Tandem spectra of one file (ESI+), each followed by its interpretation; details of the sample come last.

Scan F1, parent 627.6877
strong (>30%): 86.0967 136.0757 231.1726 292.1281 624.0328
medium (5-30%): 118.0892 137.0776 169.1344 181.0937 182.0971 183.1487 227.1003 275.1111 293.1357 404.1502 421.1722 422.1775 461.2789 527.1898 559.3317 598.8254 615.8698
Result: Low-mass fragments fit 169.1344 C9H17N2O+, 86.0967 C5H12N+. Often a marker: 86.0967 (leucine or isoleucine immonium); isomers are possible. tR 200 s.

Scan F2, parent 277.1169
strong (>30%): 84.0442 [C4H6NO+] 120.0811 [C8H10N+]
medium (5-30%): 108.0818 110.0710 111.9482 121.0799 136.0783 137.0825 140.0719 149.0633 155.1553 162.0605 163.0124 166.0885 184.9720 188.0416 209.1053 213.9247 215.0923 232.1101 233.0870 251.1021 [C12H15N2O4+]
Result: The ion is C14H17N2O4+. Likely class: Carboxylic acids and derivatives. A better scan would help confirm this. tR 159 s.
Structure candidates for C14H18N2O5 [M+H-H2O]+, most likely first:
- Glutamylphenylalanine, NC(CCC(=O)NC(Cc1ccccc1)C(=O)O)C(=O)O: 24%
- not listed: 76%

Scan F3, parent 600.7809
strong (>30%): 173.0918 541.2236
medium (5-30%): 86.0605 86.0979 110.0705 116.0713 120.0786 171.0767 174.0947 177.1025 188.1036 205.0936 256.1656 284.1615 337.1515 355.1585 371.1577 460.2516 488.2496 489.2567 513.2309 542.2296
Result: Low-mass fragments fit 173.0918 C7H13N2O3+, 116.0713 C5H10NO2+, 110.0705 C5H8N3+, 86.0605 C4H8NO+. tR 151 s.

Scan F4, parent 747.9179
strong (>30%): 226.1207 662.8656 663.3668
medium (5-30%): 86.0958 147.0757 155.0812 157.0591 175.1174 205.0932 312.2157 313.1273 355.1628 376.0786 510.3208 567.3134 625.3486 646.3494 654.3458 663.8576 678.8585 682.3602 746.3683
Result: Low-mass fragments fit 147.0757 C5H11N2O3+, 86.0958 C5H12N+. Often a marker: 86.0958 (leucine or isoleucine immonium); isomers are possible. tR 164 s.

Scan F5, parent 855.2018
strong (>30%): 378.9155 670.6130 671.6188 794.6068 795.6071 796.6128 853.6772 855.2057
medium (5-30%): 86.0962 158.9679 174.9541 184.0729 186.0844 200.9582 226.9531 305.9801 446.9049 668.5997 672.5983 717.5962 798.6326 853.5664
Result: Low-mass fragments fit 86.0962 C5H12N+. tR 407 s.

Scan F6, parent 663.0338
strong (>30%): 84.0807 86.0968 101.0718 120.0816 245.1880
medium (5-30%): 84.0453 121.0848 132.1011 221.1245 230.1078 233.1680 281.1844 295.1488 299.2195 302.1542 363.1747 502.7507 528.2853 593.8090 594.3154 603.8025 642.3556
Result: Low-mass fragments fit 120.0816 C8H10N+, 101.0718 C4H9N2O+, 86.0968 C5H12N+, 84.0807 C5H10N+, 84.0453 C4H6NO+. Often a marker: 120.0816 (phenylalanine immonium), 86.0968 (leucine or isoleucine immonium), 84.0807 (lysine or pipecolate immonium); isomers are possible. tR 179 s.

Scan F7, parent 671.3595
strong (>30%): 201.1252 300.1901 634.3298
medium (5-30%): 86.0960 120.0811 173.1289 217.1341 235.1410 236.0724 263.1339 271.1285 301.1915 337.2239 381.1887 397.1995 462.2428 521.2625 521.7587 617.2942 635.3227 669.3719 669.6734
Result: Low-mass fragments fit 120.0811 C8H10N+, 86.0960 C5H12N+. Often a marker: 86.0960 (leucine or isoleucine immonium); isomers are possible. tR 164 s.

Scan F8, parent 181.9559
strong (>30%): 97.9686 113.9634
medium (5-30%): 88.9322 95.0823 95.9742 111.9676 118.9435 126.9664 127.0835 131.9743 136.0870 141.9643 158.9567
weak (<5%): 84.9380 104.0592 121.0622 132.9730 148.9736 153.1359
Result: Reads as inorganic or metal-containing ion. tR 115 s.

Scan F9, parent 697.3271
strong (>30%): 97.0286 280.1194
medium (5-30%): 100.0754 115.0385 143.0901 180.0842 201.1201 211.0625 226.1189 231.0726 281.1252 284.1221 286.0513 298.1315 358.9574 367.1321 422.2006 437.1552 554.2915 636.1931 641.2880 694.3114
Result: Low-mass fragments fit 115.0385 C5H7O3+, 97.0286 C5H5O2+. tR 105 s.

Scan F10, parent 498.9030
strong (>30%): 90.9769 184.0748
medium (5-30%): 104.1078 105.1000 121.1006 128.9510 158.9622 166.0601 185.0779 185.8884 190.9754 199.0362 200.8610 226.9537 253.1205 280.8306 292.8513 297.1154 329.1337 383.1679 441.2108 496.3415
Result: Reads as salt cluster ion (C7H3O10F6Na6+). A better scan would help confirm this. tR 375 s.

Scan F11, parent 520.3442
strong (>30%): 104.1072 [C5H14NO+] 184.0750 [C12H10NO+] 431.2481 467.2659
medium (5-30%): 86.0964 [C5H12N+] 186.0813 393.8899 413.2306 432.2554 433.2550 437.2707 449.2521 450.2630 [C21H41NO7P+] 468.2647 477.2524
weak (<5%): 113.0273 184.1406 259.1239 266.8928 290.2239 385.2431 503.3387
Result: Ion C26H51NO7P+, likely [M+H]+ of C26H50NO7P; structure open. Likely class: Glycerophospholipids. tR 361 s.

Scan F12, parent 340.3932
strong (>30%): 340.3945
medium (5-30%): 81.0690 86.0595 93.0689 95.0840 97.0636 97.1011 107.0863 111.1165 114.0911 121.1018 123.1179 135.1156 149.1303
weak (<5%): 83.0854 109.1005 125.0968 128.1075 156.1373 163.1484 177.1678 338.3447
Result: Low-mass fragments fit 128.1075 C7H14NO+, 125.0968 C8H13O+, 121.1018 C9H13+, 111.1165 C8H15+, 109.1005 C8H13+, 107.0863 C8H11+, 97.1011 C7H13+, 93.0689 C7H9+, 86.0595 C4H8NO+, 83.0854 C6H11+, 81.0690 C6H9+. tR 394 s.

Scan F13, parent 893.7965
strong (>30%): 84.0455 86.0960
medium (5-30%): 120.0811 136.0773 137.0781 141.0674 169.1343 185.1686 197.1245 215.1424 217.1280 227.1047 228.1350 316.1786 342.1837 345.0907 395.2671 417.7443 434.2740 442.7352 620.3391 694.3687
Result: Low-mass fragments fit 169.1343 C9H17N2O+, 120.0811 C8H10N+, 86.0960 C5H12N+. Often a marker: 120.0811 (phenylalanine immonium), 86.0960 (leucine or isoleucine immonium); isomers are possible. tR 259 s.

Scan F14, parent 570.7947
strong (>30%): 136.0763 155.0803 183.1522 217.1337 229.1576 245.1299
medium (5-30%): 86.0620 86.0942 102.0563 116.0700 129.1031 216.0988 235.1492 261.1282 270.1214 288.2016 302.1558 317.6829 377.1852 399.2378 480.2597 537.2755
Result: Low-mass fragments fit 136.0763 C8H10NO+, 129.1031 C6H13N2O+, 116.0700 C5H10NO2+. Often a marker: 136.0763 (tyrosine immonium); isomers are possible. tR 156 s.

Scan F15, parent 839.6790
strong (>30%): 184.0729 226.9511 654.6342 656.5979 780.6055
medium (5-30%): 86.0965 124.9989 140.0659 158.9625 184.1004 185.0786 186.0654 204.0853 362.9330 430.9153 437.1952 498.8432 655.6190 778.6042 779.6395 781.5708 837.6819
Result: Losses from the precursor: C3H9N to 780.6055. Low-mass fragments fit 86.0965 C5H12N+. tR 395 s.

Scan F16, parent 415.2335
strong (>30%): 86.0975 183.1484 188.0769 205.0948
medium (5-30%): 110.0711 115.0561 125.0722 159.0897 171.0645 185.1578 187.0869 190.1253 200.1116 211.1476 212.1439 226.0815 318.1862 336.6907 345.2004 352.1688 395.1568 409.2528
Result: Tentative composition C22H31N4O4+. tR 167 s.

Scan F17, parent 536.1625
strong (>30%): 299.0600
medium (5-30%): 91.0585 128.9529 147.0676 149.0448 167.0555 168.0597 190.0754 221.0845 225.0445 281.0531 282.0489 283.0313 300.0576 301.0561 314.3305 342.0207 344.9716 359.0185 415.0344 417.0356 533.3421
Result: Reads as siloxane background ion. A better scan would help confirm this. tR 396 s.

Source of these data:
Source given for the study: multiple bacteria species
Instrument: maXis
Preparation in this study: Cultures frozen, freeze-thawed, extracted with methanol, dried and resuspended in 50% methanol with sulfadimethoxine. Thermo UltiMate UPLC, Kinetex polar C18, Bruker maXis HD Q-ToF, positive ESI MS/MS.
Time: 72 h anaerobic incubation
Method: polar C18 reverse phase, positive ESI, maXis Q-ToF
Extract: methanol
Strain: Peptostreptococcaceae sp. AS15
Material: bacterial culture
Medium: fecal culture medium with bile salts
Study: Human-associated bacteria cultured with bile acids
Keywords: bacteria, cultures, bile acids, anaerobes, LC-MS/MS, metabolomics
